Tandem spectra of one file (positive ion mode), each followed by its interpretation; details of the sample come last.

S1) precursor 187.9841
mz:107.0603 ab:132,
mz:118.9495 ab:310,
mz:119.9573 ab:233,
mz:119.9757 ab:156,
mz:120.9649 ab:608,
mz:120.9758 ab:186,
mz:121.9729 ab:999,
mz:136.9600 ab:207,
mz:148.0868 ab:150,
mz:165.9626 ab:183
Likely inorganic or metal-containing ion. It comes off at 7.1 min.

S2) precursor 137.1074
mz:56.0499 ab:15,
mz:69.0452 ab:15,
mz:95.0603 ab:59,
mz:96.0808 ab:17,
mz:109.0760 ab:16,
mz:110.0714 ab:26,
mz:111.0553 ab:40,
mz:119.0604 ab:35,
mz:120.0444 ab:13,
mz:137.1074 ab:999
Ion formula C8H13N2+; adduct and structure open. It comes off at 7.1 min.

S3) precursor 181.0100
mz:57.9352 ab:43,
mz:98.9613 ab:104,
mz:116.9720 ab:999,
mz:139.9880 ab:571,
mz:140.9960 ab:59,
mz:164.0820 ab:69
Likely inorganic or metal-containing ion. A better scan would help confirm this. It comes off at 7.1 min.

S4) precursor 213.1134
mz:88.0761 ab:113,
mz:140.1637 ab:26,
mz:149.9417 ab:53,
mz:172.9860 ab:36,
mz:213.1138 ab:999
Likely inorganic or metal-containing ion. A better scan would help confirm this. It comes off at 7.1 min.

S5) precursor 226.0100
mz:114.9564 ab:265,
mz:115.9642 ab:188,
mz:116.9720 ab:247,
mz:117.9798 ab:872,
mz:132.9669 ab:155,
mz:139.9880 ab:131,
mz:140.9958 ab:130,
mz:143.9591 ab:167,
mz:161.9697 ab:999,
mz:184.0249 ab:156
Likely inorganic or metal-containing ion. It comes off at 7.1 min.

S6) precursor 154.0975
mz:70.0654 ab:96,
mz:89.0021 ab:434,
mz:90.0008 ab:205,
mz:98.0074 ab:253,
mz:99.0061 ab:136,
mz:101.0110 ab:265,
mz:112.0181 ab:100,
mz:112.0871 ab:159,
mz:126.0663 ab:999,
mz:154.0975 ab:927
C7H12N3O+; most likely C7H11N3O as [M+H]+. No structure assigned. It comes off at 7.1 min.

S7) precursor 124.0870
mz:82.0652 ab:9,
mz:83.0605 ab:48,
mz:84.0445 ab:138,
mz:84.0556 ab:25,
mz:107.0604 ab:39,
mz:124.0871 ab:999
Ion formula C6H10N3+; adduct and structure open. It comes off at 7.1 min.

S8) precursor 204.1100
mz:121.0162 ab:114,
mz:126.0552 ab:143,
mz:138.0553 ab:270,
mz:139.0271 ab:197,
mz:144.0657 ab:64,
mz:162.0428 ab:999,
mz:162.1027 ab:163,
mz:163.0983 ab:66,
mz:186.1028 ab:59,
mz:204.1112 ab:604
Small ions: 144.0657 C6H10NO3+. It comes off at 7.1 min.

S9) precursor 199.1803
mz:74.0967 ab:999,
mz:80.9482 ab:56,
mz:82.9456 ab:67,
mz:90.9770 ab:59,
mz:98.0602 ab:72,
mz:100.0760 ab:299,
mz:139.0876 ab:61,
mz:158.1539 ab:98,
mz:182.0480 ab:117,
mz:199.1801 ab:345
C11H23N2O+; most likely C11H22N2O as [M+H]+. No structure assigned. It comes off at 7.1 min.
Assigned peaks: 199.1801 C11H23N2O+ precursor; 158.1539 C9H20NO+ (loss of C2H3N); 100.0760 C5H10NO+ (loss of C6H13N); 98.0602 C5H8NO+ (loss of C6H15N); 74.0967 C4H12N+ (loss of C7H11NO)
Chance of each structure for C11H22N2O [M+H]+: 3-cyclohexyl-1,1-diethylurea, CCN(CC)C(=O)NC1CCCCC1 36%; not listed 64%

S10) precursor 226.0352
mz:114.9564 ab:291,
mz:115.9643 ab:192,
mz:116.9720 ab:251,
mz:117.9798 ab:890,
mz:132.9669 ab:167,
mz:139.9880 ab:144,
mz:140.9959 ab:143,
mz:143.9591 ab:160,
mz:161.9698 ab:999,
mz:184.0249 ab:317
Likely inorganic or metal-containing ion. It comes off at 7.2 min.

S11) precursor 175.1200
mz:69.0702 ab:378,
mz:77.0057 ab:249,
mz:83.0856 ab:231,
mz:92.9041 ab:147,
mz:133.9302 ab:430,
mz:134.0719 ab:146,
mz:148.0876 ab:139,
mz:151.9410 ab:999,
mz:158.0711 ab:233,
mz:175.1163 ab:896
Small ions: 83.0856 C6H11+, 69.0702 C5H9+. It comes off at 7.2 min.

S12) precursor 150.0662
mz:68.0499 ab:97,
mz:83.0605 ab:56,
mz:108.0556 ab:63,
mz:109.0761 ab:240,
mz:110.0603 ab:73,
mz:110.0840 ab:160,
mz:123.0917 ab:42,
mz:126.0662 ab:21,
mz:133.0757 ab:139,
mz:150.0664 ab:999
Ion formula probably C7H8N3O+. It comes off at 7.2 min.

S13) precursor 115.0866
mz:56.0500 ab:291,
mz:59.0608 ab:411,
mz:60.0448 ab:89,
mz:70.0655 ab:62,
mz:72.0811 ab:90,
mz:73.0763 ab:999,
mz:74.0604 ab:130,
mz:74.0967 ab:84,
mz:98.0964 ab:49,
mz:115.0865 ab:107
C5H11N2O+; most likely C5H10N2O as [M+H]+. No structure assigned. It comes off at 7.2 min.
Assigned peaks: 115.0865 C5H11N2O+ precursor; 74.0604 C3H8NO+ (loss of C2H3N); 73.0763 C3H9N2+ (loss of C2H2O); 72.0811 C4H10N+ (loss of HNCO); 70.0655 C4H8N+ (loss of CH3NO); 60.0448 C2H6NO+ (loss of C3H5N); 59.0608 C2H7N2+ (loss of C3H4O); 56.0500 C3H6N+ (loss of C2H5NO)
Chance of each structure for C5H10N2O [M+H]+: N-(1-aminopropylidene)acetamide, CCC(N)=NC(C)=O 10%; N-ethanimidoyl-N-methylacetamide, CC(=N)N(C)C(C)=O 5%; not listed 85%

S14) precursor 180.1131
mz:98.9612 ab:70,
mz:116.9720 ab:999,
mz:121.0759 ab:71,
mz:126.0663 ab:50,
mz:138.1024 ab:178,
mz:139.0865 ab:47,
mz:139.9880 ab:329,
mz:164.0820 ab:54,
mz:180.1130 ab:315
C9H14N3O+; most likely C9H13N3O as [M+H]+. No structure assigned. Much of the strong signal is not assigned to this ion. It comes off at 7.2 min.

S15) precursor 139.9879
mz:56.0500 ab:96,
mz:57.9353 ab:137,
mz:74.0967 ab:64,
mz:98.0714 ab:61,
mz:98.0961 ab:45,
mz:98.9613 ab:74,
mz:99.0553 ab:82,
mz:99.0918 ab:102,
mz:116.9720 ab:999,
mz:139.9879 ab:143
Likely nickel adduct ion: NiC4H6N2+. It comes off at 7.2 min.

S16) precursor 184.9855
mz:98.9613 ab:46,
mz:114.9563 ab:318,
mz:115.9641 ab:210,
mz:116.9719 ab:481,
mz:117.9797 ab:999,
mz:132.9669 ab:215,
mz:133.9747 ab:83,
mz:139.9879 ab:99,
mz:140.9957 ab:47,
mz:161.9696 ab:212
Likely inorganic or metal-containing ion. It comes off at 7.2 min.

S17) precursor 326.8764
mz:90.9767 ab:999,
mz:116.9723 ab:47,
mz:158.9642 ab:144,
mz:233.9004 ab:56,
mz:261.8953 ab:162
Likely inorganic or metal-containing ion. It comes off at 7.2 min.

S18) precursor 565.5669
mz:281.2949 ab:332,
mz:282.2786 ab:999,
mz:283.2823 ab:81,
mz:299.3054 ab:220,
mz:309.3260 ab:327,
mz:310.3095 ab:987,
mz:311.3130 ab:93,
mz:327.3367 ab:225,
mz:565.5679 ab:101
Likely N-[2-(hexadecanoylamino)ethyl]octadecanamide, CCCCCCCCCCCCCCCCCC(=O)NCCNC(=O)CCCCCCCCCCCCCCC or a close isomer (C36H72N2O2, [M+H]+). Class: Fatty Acyls. It comes off at 7.2 min.
Assigned peaks: 565.5679 C36H73N2O2+ precursor; 327.3367 C20H43N2O+; 310.3095 C20H40NO+; 309.3260 C20H41N2+; 299.3054 C18H39N2O+; 282.2786 C18H36NO+; 281.2949 C18H37N2+
Chance of each structure for C36H72N2O2 [M+H]+: N-[2-(hexadecanoylamino)ethyl]octadecanamide, CCCCCCCCCCCCCCCCCC(=O)NCCNC(=O)CCCCCCCCCCCCCCC 73%; not listed 27%

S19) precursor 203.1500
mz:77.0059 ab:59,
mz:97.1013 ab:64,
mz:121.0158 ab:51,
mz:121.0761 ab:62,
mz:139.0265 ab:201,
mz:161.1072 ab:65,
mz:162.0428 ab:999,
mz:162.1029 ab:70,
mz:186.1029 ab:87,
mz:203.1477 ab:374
Small ions: 97.1013 C7H13+. It comes off at 7.2 min.

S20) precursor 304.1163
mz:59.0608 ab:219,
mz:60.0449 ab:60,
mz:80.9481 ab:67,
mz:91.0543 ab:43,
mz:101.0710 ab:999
Small ions: 101.0710 C4H9N2O+, 60.0449 C2H6NO+, 59.0608 C2H7N2+. It comes off at 7.2 min.

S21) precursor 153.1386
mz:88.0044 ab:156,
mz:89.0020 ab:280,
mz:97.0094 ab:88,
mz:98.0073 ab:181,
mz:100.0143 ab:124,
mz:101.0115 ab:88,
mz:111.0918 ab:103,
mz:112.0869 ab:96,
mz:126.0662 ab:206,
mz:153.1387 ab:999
Ion formula probably C9H17N2+. A better scan would help confirm this. It comes off at 7.3 min.

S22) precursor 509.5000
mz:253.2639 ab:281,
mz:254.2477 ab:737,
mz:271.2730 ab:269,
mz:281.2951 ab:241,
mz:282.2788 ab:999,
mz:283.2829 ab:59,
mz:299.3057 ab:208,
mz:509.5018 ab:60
Likely N-[2-(tetradecanoylamino)ethyl]hexadecanamide, CCCCCCCCCCCCCCCC(=O)NCCNC(=O)CCCCCCCCCCCCC or a close isomer (C32H64N2O2, [M+H]+). Class: Fatty Acyls. It comes off at 7.3 min.
Assigned peaks: 509.5018 C32H65N2O2+ precursor; 299.3057 C18H39N2O+; 282.2788 C18H36NO+; 281.2951 C18H37N2+; 271.2730 C16H35N2O+; 254.2477 C16H32NO+; 253.2639 C16H33N2+
Chance of each structure for C32H64N2O2 [M+H]+: N-[2-(tetradecanoylamino)ethyl]hexadecanamide, CCCCCCCCCCCCCCCC(=O)NCCNC(=O)CCCCCCCCCCCCC 79%; not listed 21%

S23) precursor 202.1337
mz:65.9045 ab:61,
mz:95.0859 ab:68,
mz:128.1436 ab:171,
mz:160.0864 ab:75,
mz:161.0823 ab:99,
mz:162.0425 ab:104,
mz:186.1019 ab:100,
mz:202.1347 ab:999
Ion formula probably C12H16N3+. A better scan would help confirm this. It comes off at 7.3 min.

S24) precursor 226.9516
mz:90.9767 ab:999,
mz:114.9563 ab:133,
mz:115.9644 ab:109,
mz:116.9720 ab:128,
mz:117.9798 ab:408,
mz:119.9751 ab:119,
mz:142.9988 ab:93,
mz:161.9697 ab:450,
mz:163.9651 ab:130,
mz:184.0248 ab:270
Likely inorganic or metal-containing ion. It comes off at 7.3 min.

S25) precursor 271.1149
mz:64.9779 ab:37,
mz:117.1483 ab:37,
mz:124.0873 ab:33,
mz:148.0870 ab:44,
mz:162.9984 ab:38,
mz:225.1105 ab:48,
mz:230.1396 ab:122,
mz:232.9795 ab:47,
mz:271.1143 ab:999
Likely inorganic or metal-containing ion. A better scan would help confirm this. It comes off at 7.3 min.

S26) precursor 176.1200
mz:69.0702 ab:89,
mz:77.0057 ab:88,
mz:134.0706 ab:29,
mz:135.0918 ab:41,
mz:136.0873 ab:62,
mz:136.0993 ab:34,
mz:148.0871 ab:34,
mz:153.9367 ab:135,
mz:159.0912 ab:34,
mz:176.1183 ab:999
Ion formula probably C10H14N3+. It comes off at 7.3 min.
Assigned peaks: 176.1183 C10H14N3+ precursor; 159.0912 C10H11N2+ (loss of NH3); 148.0871 C8H10N3+ (loss of C2H4); 136.0993 C8H12N2+•; 136.0873 C7H10N3+ (loss of C3H4); 135.0918 C8H11N2+ (loss of C2H3N); 134.0706 C7H8N3+ (loss of C3H6); 69.0702 C5H9+ (loss of C5H5N3)

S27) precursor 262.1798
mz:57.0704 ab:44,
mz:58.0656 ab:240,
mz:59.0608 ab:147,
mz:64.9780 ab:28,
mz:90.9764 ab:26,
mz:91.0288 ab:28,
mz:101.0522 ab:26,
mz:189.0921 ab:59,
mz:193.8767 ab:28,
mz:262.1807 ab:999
Ion formula probably C16H24NO2+. A better scan would help confirm this. It comes off at 7.3 min.
Assigned peaks: 262.1807 C16H24NO2+ precursor; 189.0921 C12H13O2+ (loss of C4H11N); 58.0656 C3H8N+; 57.0704 C4H9+
Chance of each structure for C16H25NO3 [M+H-H2O]+: Axomadol, COc1cccc(C2(O)CC(O)CCC2CN(C)C)c1 26%; not listed 74%

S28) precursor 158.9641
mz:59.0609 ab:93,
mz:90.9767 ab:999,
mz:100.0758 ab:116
Likely inorganic or metal-containing ion. A better scan would help confirm this. It comes off at 7.4 min.

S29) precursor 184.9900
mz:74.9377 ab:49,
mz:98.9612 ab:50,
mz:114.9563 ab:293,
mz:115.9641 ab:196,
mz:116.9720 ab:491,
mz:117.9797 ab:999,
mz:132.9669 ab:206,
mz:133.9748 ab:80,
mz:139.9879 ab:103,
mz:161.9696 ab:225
Likely inorganic or metal-containing ion. It comes off at 7.4 min.

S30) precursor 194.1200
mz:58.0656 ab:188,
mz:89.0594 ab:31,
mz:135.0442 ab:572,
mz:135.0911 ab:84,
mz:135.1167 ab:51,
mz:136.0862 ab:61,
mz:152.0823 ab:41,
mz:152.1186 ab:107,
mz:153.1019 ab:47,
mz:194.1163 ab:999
C11H16NO2+; most likely C11H15NO2 as [M+H]+. No structure assigned. It comes off at 7.4 min.
Assigned peaks: 194.1163 C11H16NO2+ precursor; 135.1167 C10H15+ (loss of CHNO2); 135.0442 C8H7O2+ (loss of C3H9N); 58.0656 C3H8N+ (loss of C8H8O2)

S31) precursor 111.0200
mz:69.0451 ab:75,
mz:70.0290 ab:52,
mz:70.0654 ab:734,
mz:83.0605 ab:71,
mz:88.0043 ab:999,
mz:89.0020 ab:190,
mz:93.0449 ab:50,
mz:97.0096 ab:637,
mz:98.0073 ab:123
Unknown. It comes off at 7.4 min.

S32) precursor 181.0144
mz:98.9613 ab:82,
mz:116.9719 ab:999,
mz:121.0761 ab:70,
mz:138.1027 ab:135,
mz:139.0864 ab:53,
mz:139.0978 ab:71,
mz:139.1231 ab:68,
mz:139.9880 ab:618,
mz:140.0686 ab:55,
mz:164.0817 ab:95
Likely nickel adduct ion: NiC6H9N3+. It comes off at 7.4 min.

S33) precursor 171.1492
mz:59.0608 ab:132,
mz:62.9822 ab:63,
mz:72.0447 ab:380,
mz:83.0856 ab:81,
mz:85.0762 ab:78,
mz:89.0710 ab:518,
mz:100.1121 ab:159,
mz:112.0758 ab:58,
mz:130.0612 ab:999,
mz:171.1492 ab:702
C9H19N2O+; most likely C9H18N2O as [M+H]+. No structure assigned. It comes off at 7.5 min.
Assigned peaks: 171.1492 C9H19N2O+ precursor; 112.0758 C6H10NO+ (loss of C3H9N); 100.1121 C6H14N+ (loss of C3H5NO); 89.0710 C3H9N2O+ (loss of C6H10); 85.0762 C4H9N2+ (loss of C5H10O); 83.0856 C6H11+ (loss of C3H8N2O); 72.0447 C3H6NO+ (loss of C6H13N); 59.0608 C2H7N2+ (loss of C7H12O)
Chance of each structure for C9H18N2O [M+H]+: 3-amino-N-cyclohexylpropanamide, NCCC(=O)NC1CCCCC1 21%; 3-amino-N-(1-methylcyclopentyl)propanamide, CC1(NC(=O)CCN)CCCC1 5%; 2-amino-N-cyclohexylpropanamide, CC(N)C(=O)NC1CCCCC1 3%; 3-Cyclohexyl-1,1-dimethylurea, CN(C)C(=O)NC1CCCCC1 3%; not listed 68%

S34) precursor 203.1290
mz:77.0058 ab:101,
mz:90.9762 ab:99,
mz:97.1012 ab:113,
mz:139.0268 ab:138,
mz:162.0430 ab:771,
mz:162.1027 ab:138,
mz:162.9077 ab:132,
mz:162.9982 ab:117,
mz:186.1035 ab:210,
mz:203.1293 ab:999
Ion formula probably C11H15N4+. This spectrum alone may not be enough to confirm it. It comes off at 7.5 min.

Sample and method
Source given for the study: environmental samples
Instrument: Q Exactive
Study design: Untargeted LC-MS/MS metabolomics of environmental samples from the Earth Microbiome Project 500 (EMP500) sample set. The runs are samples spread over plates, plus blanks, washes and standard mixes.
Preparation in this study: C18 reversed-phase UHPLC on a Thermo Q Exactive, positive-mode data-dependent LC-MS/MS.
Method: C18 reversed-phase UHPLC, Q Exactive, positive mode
Dataset: EMP 500 Metabolomics
